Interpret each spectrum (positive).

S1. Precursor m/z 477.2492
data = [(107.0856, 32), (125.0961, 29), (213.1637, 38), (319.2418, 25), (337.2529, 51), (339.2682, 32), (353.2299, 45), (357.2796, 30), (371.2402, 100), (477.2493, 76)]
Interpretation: Small ions: 125.0961 C8H13O+, 107.0856 C8H11+. Retention 7.0 min.

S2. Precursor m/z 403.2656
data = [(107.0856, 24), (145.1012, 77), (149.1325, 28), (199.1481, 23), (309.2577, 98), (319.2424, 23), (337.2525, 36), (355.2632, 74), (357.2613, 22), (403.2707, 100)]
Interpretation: Formula candidates: C25H39O2S+, score 0.79. Under C25H39O2S+: fragment formulas: 357.2613 C24H37S+, 355.2632 C24H35O2+, 337.2525 C24H33O+, 319.2424 C24H31+, 309.2577 C23H33+, 199.1481 C15H19+, 149.1325 C11H17+, 145.1012 C11H13+, 107.0856 C8H11+. Precursor loses CH2O2 to 357.2613, CH4S to 355.2632. Retention 7.2 min.

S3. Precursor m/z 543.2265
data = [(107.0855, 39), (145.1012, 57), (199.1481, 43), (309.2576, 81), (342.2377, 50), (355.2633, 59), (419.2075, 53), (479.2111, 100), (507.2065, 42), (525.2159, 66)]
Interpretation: Formula candidates: C26H39O10S+, score 0.17. Precursor loses H2O to 525.2159, 2 H2O to 507.2065, CH2O2 + H2O to 479.2111. Small ions: 145.1012 C11H13+, 107.0855 C8H11+. Retention 6.9 min.

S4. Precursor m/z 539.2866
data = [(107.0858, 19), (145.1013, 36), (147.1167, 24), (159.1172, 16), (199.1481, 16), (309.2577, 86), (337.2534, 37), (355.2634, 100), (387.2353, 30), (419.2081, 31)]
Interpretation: Formula candidates: C29H39N4O6+, score 0.40. Small ions: 159.1172 C12H15+, 147.1167 C11H15+, 145.1013 C11H13+, 107.0858 C8H11+. Retention 7.1 min.

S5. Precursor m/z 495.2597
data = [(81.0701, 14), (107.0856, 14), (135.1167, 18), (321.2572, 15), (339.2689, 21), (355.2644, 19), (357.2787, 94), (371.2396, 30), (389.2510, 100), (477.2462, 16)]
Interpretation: Formula candidates: C27H43O4S2+, score 0.10. Small ions: 135.1167 C10H15+, 107.0856 C8H11+, 81.0701 C6H9+. Retention 7.0 min.

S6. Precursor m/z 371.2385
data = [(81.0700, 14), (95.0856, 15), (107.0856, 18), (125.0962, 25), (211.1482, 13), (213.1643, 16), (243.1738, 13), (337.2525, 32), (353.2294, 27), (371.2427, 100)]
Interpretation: Small ions: 125.0962 C8H13O+, 107.0856 C8H11+, 95.0856 C7H11+, 81.0700 C6H9+. Retention 7.0 min.

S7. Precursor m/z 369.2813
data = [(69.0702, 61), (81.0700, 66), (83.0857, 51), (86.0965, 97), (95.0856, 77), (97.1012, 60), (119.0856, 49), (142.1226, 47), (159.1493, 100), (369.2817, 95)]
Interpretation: Small ions: 159.1493 C8H19N2O+, 142.1226 C8H16NO+, 119.0856 C9H11+, 97.1012 C7H13+, 95.0856 C7H11+, 86.0965 C5H12N+, 83.0857 C6H11+, 81.0700 C6H9+, 69.0702 C5H9+. Possible markers: 86.0965 (leucine or isoleucine immonium). Retention 7.0 min.

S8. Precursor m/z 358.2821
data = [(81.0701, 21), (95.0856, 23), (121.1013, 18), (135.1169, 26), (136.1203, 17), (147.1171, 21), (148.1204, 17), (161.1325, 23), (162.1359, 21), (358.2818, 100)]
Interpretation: Composition C24H37O2+; not identified further. The selected precursor is its M+1 isotope peak. Estimated probability 0.97. Retention 6.9 min.

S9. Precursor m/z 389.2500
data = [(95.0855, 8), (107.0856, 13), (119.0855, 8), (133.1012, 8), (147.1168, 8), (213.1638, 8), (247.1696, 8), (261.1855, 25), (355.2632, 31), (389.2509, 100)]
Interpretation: Formula candidates: C24H37O2S+, score 0.26. Precursor loses H2S to 355.2632. Small ions: 147.1168 C11H15+, 133.1012 C10H13+, 119.0855 C9H11+, 107.0856 C8H11+, 95.0855 C7H11+. Retention 7.0 min.

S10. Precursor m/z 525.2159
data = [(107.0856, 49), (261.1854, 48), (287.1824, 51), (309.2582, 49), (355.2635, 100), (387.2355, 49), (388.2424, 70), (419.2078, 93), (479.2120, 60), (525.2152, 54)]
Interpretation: Small ions: 107.0856 C8H11+. Retention 6.9 min.

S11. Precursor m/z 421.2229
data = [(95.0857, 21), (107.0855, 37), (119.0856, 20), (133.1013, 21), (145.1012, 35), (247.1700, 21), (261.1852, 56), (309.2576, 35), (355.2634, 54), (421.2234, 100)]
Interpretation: Formula candidates: C24H37O2S2+, score 0.16. Small ions: 145.1012 C11H13+, 133.1013 C10H13+, 119.0856 C9H11+, 107.0855 C8H11+, 95.0857 C7H11+. Retention 7.1 min.

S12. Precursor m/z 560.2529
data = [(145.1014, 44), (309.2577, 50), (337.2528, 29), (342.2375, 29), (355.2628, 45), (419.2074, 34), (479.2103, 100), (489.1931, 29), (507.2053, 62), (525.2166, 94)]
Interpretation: Formula candidates: C26H42NO10S+, score 0.38. Precursor loses H2O + NH3 to 525.2166. Small ions: 145.1014 C11H13+. Retention 6.9 min.

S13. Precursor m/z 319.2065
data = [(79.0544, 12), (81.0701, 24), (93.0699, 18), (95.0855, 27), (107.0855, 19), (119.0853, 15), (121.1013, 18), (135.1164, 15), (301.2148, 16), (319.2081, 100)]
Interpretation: Formula candidates: C23H27O+, score 0.55. Under C23H27O+: main product ions: 135.1164 C10H15+, 119.0853 C9H11+, 107.0855 C8H11+, 95.0855 C7H11+, 93.0699 C7H9+, 81.0701 C6H9+, 79.0544 C6H7+. Retention 7.1 min.

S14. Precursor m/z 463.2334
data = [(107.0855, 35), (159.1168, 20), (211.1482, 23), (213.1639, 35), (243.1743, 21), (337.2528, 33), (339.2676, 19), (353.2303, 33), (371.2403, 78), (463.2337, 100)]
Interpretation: Formula candidates: C26H39O3S2+, score 0.19. Small ions: 159.1168 C12H15+, 107.0855 C8H11+. Retention 6.9 min.

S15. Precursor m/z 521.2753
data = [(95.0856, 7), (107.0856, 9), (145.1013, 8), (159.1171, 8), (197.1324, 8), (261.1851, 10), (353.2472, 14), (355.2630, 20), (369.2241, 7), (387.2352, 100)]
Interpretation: Formula candidates: C29H45O4S2+, score 0.13. Small ions: 159.1171 C12H15+, 145.1013 C11H13+, 107.0856 C8H11+, 95.0856 C7H11+. Retention 7.0 min.

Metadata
Source given for the study: environmental samples
Mass spectrometer: Q Exactive
This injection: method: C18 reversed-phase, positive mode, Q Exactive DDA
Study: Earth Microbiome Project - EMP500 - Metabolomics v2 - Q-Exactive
